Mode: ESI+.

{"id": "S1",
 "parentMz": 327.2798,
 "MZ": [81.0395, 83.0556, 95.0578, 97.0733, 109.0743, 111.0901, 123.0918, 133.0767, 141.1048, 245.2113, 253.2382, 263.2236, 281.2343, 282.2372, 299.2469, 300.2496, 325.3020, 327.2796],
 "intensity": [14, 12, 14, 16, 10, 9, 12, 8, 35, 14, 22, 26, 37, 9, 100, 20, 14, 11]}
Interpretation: Neutral losses: C2H4 to 299.2469. Small ions: 123.0918 C7H11N2+. Eluted at 7.6 min.

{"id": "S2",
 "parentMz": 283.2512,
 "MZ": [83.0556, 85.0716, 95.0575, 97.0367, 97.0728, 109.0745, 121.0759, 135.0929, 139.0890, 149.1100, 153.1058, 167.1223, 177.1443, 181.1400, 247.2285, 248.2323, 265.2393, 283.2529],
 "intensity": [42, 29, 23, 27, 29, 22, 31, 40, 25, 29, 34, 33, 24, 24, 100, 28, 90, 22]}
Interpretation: Neutral losses: H2O to 265.2393, 2 H2O to 247.2285. Eluted at 7.6 min.

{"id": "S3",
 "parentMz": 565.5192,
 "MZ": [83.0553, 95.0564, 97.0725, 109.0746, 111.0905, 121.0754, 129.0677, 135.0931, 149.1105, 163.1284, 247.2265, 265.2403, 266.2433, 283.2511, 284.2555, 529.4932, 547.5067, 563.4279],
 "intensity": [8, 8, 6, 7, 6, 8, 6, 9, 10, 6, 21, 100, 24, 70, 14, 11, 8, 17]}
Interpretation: Neutral losses: 2 H2O to 529.4932. Small ions: 121.0754 C7H9N2+. Eluted at 7.6 min.

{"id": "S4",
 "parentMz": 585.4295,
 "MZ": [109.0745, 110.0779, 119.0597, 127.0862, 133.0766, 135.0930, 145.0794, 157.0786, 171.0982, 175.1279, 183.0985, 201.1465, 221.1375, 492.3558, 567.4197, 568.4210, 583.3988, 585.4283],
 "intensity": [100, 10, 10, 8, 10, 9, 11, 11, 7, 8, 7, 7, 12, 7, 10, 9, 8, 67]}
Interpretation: Small ions: 119.0597 C7H7N2+. Eluted at 7.7 min.

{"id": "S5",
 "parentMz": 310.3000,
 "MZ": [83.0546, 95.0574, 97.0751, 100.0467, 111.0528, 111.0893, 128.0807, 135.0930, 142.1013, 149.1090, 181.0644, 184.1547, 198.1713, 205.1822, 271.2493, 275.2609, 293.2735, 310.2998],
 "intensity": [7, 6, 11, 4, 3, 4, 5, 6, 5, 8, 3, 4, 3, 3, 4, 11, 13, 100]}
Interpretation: Neutral losses: H2O + NH3 to 275.2609. Eluted at 7.7 min.

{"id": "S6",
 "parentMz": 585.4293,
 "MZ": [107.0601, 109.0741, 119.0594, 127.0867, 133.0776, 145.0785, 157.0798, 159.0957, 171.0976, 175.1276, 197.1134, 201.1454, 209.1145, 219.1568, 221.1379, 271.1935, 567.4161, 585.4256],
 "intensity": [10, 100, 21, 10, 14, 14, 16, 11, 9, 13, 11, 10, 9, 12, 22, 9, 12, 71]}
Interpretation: Neutral losses: H2O to 567.4161. Small ions: 127.0867 C6H11N2O+, 107.0601 C6H7N2+. Eluted at 7.7 min.

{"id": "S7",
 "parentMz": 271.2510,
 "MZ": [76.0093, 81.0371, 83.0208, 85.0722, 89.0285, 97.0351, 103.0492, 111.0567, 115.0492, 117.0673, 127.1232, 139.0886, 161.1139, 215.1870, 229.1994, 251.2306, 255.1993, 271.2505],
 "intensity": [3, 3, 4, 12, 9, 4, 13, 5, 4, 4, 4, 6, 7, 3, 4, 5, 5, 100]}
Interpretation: Neutral losses: C4H8 to 215.1870. Small ions: 127.1232 C7H15N2+. Eluted at 7.7 min.

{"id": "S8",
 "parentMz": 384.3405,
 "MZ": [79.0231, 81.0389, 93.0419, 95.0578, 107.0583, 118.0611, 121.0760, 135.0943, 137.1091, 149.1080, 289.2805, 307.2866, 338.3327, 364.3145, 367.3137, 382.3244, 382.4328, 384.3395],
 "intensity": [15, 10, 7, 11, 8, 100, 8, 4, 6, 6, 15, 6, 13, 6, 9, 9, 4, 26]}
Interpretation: Neutral losses: CH2O2 to 338.3327. Small ions: 121.0760 C7H9N2+. Eluted at 7.7 min.

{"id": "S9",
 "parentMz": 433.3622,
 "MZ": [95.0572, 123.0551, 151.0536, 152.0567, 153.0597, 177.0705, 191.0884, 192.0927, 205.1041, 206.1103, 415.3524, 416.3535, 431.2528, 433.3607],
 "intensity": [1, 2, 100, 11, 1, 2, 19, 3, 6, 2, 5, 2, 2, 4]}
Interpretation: Candidate ion formulas, none certain: C27H49N2S+ (score 0.17, explains 61%). Eluted at 7.8 min.

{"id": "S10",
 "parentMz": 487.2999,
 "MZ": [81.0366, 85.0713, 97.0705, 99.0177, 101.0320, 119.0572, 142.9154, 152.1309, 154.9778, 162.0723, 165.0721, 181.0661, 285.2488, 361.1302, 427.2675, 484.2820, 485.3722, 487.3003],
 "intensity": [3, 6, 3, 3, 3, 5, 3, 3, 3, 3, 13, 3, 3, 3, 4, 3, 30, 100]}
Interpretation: Unknown. Eluted at 7.8 min.

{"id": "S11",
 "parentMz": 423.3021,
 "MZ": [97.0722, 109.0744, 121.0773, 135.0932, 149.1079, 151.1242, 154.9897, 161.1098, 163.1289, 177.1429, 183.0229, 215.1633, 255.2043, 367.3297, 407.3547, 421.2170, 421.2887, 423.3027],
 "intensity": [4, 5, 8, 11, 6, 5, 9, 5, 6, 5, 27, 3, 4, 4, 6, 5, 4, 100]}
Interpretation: Not annotated. Eluted at 7.8 min.

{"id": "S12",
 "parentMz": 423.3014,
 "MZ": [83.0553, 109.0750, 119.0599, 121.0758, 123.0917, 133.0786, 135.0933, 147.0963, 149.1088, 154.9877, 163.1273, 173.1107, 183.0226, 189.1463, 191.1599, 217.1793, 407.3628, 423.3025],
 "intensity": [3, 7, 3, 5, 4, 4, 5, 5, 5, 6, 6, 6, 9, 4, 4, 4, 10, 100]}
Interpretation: Small ions: 123.0917 C7H11N2+, 121.0758 C7H9N2+, 119.0599 C7H7N2+. Eluted at 7.8 min.

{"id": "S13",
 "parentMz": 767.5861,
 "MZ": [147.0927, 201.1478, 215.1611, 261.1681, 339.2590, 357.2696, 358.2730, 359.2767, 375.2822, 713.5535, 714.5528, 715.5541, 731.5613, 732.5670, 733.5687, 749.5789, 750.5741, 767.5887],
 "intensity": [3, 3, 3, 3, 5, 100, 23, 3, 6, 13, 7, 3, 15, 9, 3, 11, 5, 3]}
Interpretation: Neutral losses: 2 H2O to 731.5613, 3 H2O to 713.5535. Eluted at 7.8 min.

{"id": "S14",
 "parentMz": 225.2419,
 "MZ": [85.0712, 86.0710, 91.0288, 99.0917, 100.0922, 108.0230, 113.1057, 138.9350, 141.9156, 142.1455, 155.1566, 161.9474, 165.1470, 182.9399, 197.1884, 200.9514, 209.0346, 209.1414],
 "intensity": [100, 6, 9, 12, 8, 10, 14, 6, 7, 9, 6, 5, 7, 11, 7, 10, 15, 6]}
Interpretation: No confident match or formula. Eluted at 7.8 min.

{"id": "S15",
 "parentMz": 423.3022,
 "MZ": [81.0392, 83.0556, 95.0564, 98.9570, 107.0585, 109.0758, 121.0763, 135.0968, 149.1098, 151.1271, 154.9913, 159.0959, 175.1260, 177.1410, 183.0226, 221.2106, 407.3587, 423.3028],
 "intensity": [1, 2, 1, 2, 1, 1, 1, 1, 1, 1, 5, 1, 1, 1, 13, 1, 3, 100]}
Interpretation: Small ions: 121.0763 C7H9N2+, 109.0758 C6H9N2+. Eluted at 7.8 min.

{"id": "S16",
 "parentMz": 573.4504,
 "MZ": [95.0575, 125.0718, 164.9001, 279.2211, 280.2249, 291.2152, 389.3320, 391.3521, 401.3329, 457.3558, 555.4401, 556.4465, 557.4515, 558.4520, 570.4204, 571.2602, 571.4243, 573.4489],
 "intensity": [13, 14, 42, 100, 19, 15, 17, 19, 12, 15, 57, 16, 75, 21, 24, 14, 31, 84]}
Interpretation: Ion formula probably C36H61O5+. This scan alone may not settle the call. Much of the strong signal is not assigned to this ion. Eluted at 7.9 min.

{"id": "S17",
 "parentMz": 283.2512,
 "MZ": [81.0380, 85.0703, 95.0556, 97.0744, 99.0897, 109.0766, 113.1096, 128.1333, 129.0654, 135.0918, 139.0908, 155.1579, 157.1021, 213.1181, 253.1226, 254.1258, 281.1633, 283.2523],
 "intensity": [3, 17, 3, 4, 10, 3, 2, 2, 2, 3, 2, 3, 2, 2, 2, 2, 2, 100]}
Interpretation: Small ions: 109.0766 C6H9N2+. Eluted at 7.9 min.

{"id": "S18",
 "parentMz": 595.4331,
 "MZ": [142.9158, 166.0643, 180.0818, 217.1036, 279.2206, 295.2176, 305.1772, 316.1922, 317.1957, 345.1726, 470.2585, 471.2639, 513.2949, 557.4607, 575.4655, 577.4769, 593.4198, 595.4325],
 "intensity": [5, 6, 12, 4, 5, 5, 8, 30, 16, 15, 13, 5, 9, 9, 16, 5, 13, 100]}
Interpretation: Ion formula probably C36H60NaO5+. This ion alone may not settle the call. Eluted at 7.9 min.

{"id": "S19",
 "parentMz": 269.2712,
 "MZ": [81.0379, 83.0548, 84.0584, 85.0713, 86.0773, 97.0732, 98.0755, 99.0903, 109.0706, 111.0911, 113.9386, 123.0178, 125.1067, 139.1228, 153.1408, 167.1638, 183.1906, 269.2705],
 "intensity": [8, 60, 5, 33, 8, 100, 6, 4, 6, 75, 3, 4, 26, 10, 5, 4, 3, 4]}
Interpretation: Small ions: 139.1228 C8H15N2+, 125.1067 C7H13N2+, 111.0911 C6H11N2+. Eluted at 7.9 min.

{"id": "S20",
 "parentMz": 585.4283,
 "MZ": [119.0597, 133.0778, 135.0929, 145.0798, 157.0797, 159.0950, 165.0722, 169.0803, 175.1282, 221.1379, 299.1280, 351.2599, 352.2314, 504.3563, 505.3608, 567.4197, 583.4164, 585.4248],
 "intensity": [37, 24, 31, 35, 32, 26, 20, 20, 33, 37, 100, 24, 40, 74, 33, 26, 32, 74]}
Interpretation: Small ions: 119.0597 C7H7N2+. Eluted at 7.9 min.

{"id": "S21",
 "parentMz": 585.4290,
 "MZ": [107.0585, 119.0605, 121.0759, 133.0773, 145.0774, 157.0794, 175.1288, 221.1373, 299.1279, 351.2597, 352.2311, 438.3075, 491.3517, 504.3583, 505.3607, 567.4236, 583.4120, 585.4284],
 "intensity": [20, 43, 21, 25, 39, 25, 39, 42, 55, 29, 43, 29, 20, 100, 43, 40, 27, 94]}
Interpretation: Small ions: 121.0759 C7H9N2+, 119.0605 C7H7N2+. Eluted at 7.9 min.

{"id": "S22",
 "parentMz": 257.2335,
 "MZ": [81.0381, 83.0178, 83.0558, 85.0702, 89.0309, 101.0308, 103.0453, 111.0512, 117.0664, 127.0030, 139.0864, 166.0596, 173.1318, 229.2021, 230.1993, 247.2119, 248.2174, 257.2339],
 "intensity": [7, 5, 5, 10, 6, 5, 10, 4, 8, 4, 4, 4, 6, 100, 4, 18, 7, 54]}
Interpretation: Neutral losses: C2H4 to 229.2021. Eluted at 8.1 min.

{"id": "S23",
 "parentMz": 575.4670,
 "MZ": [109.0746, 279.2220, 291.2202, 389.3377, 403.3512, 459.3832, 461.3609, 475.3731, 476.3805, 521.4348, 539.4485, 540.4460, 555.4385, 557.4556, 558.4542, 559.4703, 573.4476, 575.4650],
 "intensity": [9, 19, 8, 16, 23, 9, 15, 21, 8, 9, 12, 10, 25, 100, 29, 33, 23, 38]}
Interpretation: Ion formula probably C36H63O5+. This scan alone may not settle the call. Eluted at 8.1 min.

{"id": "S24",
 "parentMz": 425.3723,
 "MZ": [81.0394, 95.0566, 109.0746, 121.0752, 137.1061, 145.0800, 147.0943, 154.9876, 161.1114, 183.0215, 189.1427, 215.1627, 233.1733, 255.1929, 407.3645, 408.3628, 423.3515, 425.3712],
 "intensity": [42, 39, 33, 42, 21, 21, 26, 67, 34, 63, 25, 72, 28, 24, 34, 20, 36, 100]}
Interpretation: Small ions: 121.0752 C7H9N2+. Eluted at 8.1 min.

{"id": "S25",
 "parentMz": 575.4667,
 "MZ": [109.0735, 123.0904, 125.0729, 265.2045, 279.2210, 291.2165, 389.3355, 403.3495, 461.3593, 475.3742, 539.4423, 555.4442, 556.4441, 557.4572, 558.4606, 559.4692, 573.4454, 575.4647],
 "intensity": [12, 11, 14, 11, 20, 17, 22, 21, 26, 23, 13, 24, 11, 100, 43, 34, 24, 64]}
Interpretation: Ion formula probably C36H63O5+. This scan alone may not settle the call. Eluted at 8.1 min.

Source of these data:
Organism: Homo sapiens
Instrument: maXis
Study design: Evaluation of a fecal sampling kit by LC-MS, comparing swab storage solutions of 95% versus 100% ethanol. Kit components (swabs, solutions) and solvents were run as blanks alongside human fecal swab samples.
Run details: material: feces on swab; treatment: storage in 95% ethanol
Dataset: 20200205 FecalKit LCMS Evaluation
